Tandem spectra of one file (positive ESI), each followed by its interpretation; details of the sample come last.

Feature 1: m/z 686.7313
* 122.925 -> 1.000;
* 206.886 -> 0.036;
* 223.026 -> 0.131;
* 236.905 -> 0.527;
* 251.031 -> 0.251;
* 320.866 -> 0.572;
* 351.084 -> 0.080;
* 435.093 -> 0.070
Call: Likely inorganic or metal-containing ion. (p = 0.80). Eluted at 1.0 min.

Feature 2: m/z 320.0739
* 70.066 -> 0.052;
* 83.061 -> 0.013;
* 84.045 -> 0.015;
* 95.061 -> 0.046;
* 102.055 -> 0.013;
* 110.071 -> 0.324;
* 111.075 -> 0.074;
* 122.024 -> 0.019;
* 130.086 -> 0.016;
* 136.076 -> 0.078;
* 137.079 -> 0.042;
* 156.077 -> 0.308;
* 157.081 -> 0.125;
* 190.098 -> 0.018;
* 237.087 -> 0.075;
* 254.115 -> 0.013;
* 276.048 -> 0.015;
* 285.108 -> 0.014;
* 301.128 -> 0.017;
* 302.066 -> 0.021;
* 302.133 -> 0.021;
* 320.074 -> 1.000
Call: Tentative composition C10H19KNO8+. Another ion of the same compound would help confirm this. Eluted at 1.1 min.

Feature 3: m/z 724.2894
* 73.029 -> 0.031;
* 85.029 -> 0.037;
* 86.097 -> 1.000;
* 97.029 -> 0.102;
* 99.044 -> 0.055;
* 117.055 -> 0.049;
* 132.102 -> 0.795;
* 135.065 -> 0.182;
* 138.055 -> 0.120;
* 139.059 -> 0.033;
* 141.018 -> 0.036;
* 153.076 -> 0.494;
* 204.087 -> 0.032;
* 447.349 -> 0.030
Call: Low-mass fragments fit 153.076 C5H13O5+, 138.055 C7H8NO2+, 132.102 C6H14NO2+, 99.044 C5H7O2+, 97.029 C5H5O2+, 86.097 C5H12N+. Eluted at 1.9 min.

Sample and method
Organism or sample type: Solanum lycopersicum
Instrument: Q Exactive
Preparation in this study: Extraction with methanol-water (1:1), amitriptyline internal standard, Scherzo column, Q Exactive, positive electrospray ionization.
Extract: methanol-water (1:1)
Method: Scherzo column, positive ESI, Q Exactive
Material: Placenta
Data set: Tomato Endophyte Positive Mode
